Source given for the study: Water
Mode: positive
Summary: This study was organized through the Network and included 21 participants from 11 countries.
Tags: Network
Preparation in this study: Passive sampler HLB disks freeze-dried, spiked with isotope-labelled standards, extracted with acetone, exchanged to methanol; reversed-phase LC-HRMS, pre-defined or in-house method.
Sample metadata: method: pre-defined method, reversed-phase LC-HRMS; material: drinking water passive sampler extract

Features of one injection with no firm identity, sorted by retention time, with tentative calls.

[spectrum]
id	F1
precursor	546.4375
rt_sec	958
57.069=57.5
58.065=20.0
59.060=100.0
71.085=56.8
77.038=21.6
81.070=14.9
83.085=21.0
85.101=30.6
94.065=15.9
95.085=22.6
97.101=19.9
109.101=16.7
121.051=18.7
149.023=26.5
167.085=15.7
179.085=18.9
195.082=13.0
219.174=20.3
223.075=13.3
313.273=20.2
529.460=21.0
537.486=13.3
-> Fragments with one fitting formula: 97.101 C7H13+, 94.065 C6H8N+, 83.085 C6H11+, 81.070 C6H9+, 71.085 C5H11+, 58.065 C3H8N+. No confident formula. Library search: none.

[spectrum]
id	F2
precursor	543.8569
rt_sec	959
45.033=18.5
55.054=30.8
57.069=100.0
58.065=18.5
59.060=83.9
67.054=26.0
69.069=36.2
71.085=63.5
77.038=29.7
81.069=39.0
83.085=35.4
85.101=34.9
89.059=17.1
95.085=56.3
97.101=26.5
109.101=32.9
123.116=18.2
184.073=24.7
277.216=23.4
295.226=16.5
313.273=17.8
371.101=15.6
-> Fragments with one fitting formula: 97.101 C7H13+, 83.085 C6H11+, 81.069 C6H9+, 71.085 C5H11+, 69.069 C5H9+, 59.060 C2H7N2+, 58.065 C3H8N+. No confident formula. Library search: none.

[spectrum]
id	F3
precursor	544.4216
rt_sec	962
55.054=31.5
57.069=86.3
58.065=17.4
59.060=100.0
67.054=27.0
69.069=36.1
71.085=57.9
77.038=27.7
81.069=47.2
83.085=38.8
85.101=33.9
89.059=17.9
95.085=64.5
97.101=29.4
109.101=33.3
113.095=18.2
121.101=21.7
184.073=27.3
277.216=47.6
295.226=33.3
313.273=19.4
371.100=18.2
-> Fragments with one fitting formula: 121.101 C9H13+, 97.101 C7H13+, 83.085 C6H11+, 71.085 C5H11+, 59.060 C2H7N2+, 58.065 C3H8N+. No confident formula. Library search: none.

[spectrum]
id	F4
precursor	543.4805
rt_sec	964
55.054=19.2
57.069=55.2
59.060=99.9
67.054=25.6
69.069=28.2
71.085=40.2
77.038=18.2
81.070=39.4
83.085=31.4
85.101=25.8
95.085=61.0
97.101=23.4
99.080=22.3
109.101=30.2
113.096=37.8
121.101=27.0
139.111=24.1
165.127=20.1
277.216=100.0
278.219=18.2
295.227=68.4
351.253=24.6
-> Fragments with one fitting formula: 165.127 C11H17O+, 121.101 C9H13+, 113.096 C7H13O+, 109.101 C8H13+, 99.080 C6H11O+, 97.101 C7H13+, 95.085 C7H11+, 83.085 C6H11+, 81.070 C6H9+, 71.085 C5H11+, 59.060 C2H7N2+. No confident formula. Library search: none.

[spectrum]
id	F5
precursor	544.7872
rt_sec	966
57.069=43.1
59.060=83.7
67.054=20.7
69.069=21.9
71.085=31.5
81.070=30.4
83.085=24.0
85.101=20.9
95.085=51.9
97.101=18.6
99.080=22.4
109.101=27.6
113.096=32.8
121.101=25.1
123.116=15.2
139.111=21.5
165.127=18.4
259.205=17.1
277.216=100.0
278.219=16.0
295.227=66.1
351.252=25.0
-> Fragments with one fitting formula: 165.127 C11H17O+, 121.101 C9H13+, 113.096 C7H13O+, 99.080 C6H11O+, 97.101 C7H13+, 95.085 C7H11+, 83.085 C6H11+, 81.070 C6H9+, 71.085 C5H11+, 59.060 C2H7N2+. No confident formula. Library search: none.

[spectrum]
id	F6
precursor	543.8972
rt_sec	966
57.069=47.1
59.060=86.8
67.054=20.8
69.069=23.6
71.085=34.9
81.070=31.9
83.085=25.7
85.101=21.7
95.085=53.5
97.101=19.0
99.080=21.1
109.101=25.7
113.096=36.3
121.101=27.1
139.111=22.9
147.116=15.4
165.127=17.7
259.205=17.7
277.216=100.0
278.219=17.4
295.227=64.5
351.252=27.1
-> Fragments with one fitting formula: 121.101 C9H13+, 113.096 C7H13O+, 109.101 C8H13+, 99.080 C6H11O+, 97.101 C7H13+, 95.085 C7H11+, 83.085 C6H11+, 81.070 C6H9+, 71.085 C5H11+, 69.069 C5H9+, 59.060 C2H7N2+. No confident formula. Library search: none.

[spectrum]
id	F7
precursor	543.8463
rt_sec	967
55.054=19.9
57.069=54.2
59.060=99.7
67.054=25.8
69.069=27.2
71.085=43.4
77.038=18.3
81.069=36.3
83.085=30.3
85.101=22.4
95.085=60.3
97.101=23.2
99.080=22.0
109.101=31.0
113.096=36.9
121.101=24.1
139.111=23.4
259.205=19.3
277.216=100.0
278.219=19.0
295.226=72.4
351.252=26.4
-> Fragments with one fitting formula: 121.101 C9H13+, 99.080 C6H11O+, 97.101 C7H13+, 95.085 C7H11+, 83.085 C6H11+, 81.069 C6H9+, 71.085 C5H11+, 59.060 C2H7N2+. No confident formula. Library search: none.

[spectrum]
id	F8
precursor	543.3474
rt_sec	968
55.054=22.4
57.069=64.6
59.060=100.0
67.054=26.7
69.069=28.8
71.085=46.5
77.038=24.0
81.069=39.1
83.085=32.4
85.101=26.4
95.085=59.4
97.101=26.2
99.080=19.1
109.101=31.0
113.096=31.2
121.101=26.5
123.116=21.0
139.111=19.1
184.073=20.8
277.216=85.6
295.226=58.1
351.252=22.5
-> Fragments with one fitting formula: 121.101 C9H13+, 99.080 C6H11O+, 97.101 C7H13+, 95.085 C7H11+, 83.085 C6H11+, 81.069 C6H9+, 71.085 C5H11+, 59.060 C2H7N2+. No confident formula. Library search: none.

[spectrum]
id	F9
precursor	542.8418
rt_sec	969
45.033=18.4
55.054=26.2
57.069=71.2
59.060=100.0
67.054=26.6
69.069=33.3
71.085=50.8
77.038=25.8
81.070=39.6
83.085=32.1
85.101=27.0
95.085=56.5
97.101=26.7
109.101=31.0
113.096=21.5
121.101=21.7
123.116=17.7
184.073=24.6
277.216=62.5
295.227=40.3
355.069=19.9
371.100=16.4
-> Fragments with one fitting formula: 121.101 C9H13+, 97.101 C7H13+, 95.085 C7H11+, 83.085 C6H11+, 81.070 C6H9+, 71.085 C5H11+, 69.069 C5H9+, 59.060 C2H7N2+. No confident formula. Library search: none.

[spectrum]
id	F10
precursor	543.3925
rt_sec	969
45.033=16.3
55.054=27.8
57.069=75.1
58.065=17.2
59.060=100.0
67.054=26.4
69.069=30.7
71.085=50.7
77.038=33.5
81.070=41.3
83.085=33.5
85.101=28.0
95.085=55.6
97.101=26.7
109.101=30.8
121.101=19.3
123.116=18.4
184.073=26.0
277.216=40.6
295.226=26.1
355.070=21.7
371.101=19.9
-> Fragments with one fitting formula: 121.101 C9H13+, 109.101 C8H13+, 97.101 C7H13+, 95.085 C7H11+, 83.085 C6H11+, 81.070 C6H9+, 71.085 C5H11+, 59.060 C2H7N2+, 58.065 C3H8N+. No confident formula. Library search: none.

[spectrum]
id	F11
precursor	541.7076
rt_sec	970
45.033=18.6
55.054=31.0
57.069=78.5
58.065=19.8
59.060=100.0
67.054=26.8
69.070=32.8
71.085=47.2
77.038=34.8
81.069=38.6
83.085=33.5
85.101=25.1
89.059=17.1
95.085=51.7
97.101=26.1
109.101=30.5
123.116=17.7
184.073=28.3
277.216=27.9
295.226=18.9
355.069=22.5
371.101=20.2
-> Fragments with one fitting formula: 97.101 C7H13+, 95.085 C7H11+, 83.085 C6H11+, 71.085 C5H11+, 69.070 C5H9+, 59.060 C2H7N2+, 58.065 C3H8N+. No confident formula. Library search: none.

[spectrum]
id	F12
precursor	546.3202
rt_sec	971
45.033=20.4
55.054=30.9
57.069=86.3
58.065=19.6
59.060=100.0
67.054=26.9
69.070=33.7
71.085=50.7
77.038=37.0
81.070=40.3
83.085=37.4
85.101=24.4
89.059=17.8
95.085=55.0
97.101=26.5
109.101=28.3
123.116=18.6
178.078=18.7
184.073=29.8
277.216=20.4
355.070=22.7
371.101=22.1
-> Fragments with one fitting formula: 109.101 C8H13+, 97.101 C7H13+, 95.085 C7H11+, 85.101 C6H13+, 83.085 C6H11+, 81.070 C6H9+, 77.038 C6H5+, 71.085 C5H11+, 69.070 C5H9+, 59.060 C2H7N2+, 58.065 C3H8N+. No confident formula. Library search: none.

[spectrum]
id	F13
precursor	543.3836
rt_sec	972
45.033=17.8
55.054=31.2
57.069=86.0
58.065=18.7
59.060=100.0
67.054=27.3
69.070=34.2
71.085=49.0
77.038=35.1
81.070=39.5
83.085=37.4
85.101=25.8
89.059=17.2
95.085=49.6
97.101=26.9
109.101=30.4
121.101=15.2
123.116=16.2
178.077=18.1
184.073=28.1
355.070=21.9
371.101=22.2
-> Fragments with one fitting formula: 121.101 C9H13+, 109.101 C8H13+, 97.101 C7H13+, 95.085 C7H11+, 83.085 C6H11+, 81.070 C6H9+, 77.038 C6H5+, 71.085 C5H11+, 69.070 C5H9+, 59.060 C2H7N2+, 58.065 C3H8N+. No confident formula. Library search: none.

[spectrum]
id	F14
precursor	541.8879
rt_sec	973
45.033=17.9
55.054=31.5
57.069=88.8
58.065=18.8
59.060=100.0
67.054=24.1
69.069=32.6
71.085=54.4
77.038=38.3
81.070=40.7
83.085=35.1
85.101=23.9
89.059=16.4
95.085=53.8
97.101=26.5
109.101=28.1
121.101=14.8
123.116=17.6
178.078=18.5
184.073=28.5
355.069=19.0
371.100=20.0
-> Fragments with one fitting formula: 121.101 C9H13+, 109.101 C8H13+, 97.101 C7H13+, 89.059 C4H9O2+, 85.101 C6H13+, 83.085 C6H11+, 81.070 C6H9+, 71.085 C5H11+, 69.069 C5H9+, 59.060 C2H7N2+, 58.065 C3H8N+. No confident formula. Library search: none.

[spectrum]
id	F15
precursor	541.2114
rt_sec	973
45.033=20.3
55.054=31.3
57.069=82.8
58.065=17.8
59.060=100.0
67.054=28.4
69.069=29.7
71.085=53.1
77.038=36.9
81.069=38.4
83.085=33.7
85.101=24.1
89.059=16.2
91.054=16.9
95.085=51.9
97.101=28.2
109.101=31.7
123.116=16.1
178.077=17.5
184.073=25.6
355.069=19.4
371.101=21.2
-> Fragments with one fitting formula: 97.101 C7H13+, 95.085 C7H11+, 91.054 C7H7+, 85.101 C6H13+, 83.085 C6H11+, 71.085 C5H11+, 59.060 C2H7N2+, 58.065 C3H8N+. No confident formula. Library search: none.
